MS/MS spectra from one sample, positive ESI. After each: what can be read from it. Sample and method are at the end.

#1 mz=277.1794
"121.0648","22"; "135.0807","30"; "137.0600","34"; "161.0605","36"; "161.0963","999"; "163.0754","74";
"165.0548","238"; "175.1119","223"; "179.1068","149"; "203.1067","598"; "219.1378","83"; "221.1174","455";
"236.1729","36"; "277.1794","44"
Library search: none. No confident formula. Elutes at 622 s.

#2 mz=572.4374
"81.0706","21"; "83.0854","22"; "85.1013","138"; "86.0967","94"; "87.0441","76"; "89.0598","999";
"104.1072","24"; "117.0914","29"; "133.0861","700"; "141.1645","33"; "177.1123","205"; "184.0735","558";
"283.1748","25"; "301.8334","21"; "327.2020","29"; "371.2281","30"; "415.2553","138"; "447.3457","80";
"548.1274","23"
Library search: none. No confident formula. Fragments with one fitting formula: 89.0598 C4H9O2+, 87.0441 C4H7O2+, 86.0967 C5H12N+, 85.1013 C6H13+. Commonly read as 89.0598 (polyethylene glycol unit), though other structures fit. Elutes at 617 s.

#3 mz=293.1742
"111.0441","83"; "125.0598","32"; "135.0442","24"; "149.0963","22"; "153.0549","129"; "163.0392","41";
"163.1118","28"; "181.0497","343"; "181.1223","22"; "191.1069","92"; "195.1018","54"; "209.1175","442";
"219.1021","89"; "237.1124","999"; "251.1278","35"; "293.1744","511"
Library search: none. No confident formula. Fragments with one fitting formula: 153.0549 C8H9O3+, 111.0441 C6H7O2+. Elutes at 627 s.

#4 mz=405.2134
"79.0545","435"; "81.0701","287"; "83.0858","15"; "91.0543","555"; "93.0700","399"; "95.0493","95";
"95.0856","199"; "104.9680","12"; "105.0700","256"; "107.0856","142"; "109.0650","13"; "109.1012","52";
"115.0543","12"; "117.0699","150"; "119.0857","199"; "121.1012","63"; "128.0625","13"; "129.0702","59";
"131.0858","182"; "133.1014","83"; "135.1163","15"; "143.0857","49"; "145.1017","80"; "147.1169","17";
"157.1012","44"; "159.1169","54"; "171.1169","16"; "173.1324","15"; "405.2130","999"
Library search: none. No confident formula. Fragments with one fitting formula: 159.1169 C12H15+, 143.0857 C11H11+, 131.0858 C10H11+, 129.0702 C10H9+, 121.1012 C9H13+, 119.0857 C9H11+, 117.0699 C9H9+, 109.1012 C8H13+, 107.0856 C8H11+, 105.0700 C8H9+, 95.0856 C7H11+, 95.0493 C6H7O+, 93.0700 C7H9+, 91.0543 C7H7+, 81.0701 C6H9+, 79.0545 C6H7+. Commonly read as 91.0543 (benzyl or tropylium), though other structures fit. Elutes at 627 s.

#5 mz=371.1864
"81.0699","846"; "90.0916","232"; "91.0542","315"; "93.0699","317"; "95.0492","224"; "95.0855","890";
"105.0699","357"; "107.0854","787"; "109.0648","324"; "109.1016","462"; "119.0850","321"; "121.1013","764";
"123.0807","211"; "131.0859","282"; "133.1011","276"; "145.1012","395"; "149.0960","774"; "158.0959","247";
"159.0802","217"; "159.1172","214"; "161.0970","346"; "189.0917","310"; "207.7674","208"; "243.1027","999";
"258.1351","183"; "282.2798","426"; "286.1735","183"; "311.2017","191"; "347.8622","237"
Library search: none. No confident formula. Fragments with one fitting formula: 159.1172 C12H15+, 158.0959 C11H12N+, 149.0960 C10H13O+, 131.0859 C10H11+, 123.0807 C8H11O+, 121.1013 C9H13+, 119.0850 C9H11+, 109.1016 C8H13+, 109.0648 C7H9O+, 107.0854 C8H11+, 105.0699 C8H9+, 95.0855 C7H11+, 95.0492 C6H7O+, 93.0699 C7H9+, 91.0542 C7H7+, 90.0916 C4H12NO+, 81.0699 C6H9+. Commonly read as 91.0542 (benzyl or tropylium), though other structures fit. Elutes at 621 s.

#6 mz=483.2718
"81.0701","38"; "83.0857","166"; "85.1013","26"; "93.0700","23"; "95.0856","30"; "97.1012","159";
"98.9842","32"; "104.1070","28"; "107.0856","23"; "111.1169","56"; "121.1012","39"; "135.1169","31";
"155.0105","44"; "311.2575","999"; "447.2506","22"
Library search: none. No confident formula. Fragments with one fitting formula: 111.1169 C8H15+, 97.1012 C7H13+, 83.0857 C6H11+. Elutes at 623 s.

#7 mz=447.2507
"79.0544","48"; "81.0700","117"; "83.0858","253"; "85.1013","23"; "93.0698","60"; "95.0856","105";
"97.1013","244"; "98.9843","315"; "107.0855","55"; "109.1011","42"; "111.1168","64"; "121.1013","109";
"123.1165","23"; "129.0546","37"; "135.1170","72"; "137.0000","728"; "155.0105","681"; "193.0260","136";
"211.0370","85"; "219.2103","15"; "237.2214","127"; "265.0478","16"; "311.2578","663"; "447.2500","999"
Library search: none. No confident formula. Fragments with one fitting formula: 135.1170 C10H15+, 129.0546 C6H9O3+, 121.1013 C9H13+, 111.1168 C8H15+, 109.1011 C8H13+, 107.0855 C8H11+, 97.1013 C7H13+, 95.0856 C7H11+, 93.0698 C7H9+, 83.0858 C6H11+, 81.0700 C6H9+, 79.0544 C6H7+. Elutes at 624 s.

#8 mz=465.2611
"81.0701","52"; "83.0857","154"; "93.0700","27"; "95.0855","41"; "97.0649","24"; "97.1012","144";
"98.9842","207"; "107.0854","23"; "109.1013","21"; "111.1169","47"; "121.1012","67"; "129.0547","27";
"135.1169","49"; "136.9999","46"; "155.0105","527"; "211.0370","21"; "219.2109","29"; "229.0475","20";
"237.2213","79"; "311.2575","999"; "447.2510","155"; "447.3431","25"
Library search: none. No confident formula. Fragments with one fitting formula: 121.1012 C9H13+, 97.1012 C7H13+, 83.0857 C6H11+, 81.0701 C6H9+. Elutes at 624 s.

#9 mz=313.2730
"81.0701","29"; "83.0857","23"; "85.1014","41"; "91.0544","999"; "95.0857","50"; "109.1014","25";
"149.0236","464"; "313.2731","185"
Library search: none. No confident formula. Fragments with one fitting formula: 95.0857 C7H11+, 91.0544 C7H7+. Commonly read as 91.0544 (benzyl or tropylium), though other structures fit. Elutes at 630 s.

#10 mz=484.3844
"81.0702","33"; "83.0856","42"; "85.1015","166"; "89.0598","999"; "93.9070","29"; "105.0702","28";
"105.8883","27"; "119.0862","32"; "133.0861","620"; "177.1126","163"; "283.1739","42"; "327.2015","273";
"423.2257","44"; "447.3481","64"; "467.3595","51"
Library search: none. No confident formula. Fragments with one fitting formula: 89.0598 C4H9O2+, 85.1015 C6H13+. Commonly read as 89.0598 (polyethylene glycol unit), though other structures fit. Elutes at 619 s.

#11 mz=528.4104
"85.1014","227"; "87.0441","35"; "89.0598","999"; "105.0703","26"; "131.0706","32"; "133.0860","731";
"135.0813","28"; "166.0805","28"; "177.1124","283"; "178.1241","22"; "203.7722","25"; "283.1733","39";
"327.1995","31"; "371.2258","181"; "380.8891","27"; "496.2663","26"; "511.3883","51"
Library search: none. No confident formula. Fragments with one fitting formula: 89.0598 C4H9O2+, 85.1014 C6H13+. Commonly read as 89.0598 (polyethylene glycol unit), though other structures fit. Elutes at 618 s.

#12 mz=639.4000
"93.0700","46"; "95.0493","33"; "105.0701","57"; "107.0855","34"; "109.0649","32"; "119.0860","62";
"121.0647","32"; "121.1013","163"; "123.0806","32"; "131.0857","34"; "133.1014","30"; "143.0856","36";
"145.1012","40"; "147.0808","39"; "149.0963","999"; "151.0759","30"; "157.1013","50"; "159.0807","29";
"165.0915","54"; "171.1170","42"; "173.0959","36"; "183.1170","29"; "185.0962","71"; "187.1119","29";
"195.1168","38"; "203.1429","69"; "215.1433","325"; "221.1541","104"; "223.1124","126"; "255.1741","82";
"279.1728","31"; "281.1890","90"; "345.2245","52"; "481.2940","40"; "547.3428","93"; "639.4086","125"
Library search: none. No confident formula. Fragments with one fitting formula: 165.0915 C10H13O2+, 149.0963 C10H13O+, 121.1013 C9H13+, 119.0860 C9H11+, 105.0701 C8H9+. Elutes at 620 s.

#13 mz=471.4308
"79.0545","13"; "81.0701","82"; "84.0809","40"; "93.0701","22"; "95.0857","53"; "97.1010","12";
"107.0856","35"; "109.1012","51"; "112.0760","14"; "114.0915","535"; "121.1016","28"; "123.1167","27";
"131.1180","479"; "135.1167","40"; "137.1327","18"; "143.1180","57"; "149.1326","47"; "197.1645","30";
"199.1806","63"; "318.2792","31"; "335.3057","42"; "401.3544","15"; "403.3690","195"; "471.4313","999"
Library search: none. No confident formula. Fragments with one fitting formula: 149.1326 C11H17+, 143.1180 C7H15N2O+, 135.1167 C10H15+, 131.1180 C6H15N2O+, 123.1167 C9H15+, 121.1016 C9H13+, 114.0915 C6H12NO+, 109.1012 C8H13+, 107.0856 C8H11+, 95.0857 C7H11+, 84.0809 C5H10N+, 81.0701 C6H9+. Elutes at 630 s.

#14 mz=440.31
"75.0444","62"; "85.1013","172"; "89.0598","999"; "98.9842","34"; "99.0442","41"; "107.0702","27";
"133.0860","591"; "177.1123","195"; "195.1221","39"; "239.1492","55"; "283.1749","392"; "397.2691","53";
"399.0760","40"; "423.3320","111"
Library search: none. No confident formula. Fragments with one fitting formula: 89.0598 C4H9O2+, 85.1013 C6H13+, 75.0444 C3H7O2+. Commonly read as 89.0598 (polyethylene glycol unit), though other structures fit. Elutes at 619 s.

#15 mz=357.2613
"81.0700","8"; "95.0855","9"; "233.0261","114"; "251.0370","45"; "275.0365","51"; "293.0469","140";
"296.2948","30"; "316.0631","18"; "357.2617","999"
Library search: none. No confident formula. Fragments with one fitting formula: 95.0855 C7H11+, 81.0700 C6H9+. Elutes at 620 s.

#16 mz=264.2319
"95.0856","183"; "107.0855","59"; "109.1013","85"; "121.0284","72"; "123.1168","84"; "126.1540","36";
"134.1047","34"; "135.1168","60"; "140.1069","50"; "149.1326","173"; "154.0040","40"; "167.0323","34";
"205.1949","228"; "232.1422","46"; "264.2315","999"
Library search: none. No confident formula. Fragments with one fitting formula: 149.1326 C11H17+, 140.1069 C8H14NO+, 135.1168 C10H15+, 123.1168 C9H15+, 109.1013 C8H13+, 107.0855 C8H11+, 95.0856 C7H11+. Elutes at 627 s.

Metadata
Source given for the study: environmental samples
Instrument: Q Exactive
Sample metadata: method: C18 reverse phase, positive ESI, Q Exactive; extract: PPL solid-phase extraction, methanol elution; material: seawater dissolved organic matter
Data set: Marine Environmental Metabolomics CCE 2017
Keywords: Metabolomics, Dissolved Organic Matter, DOM, Environmental Metabolomics
Repository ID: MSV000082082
